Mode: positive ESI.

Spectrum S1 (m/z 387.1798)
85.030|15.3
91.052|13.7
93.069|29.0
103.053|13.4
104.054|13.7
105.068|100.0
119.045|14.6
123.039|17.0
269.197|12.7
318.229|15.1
Best ion formula, uncertain: C22H27O6+. A better scan would help confirm this. Much of the strong signal is not assigned to this ion. Eluted at 5.6 min.

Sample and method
Organism listed for the study: Homo sapiens
MS platform: maXis
Preparation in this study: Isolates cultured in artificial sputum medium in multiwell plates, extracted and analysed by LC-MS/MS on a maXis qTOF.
Material: culture
Medium: artificial sputum medium
Dataset: CF Strains ASM Media
MassIVE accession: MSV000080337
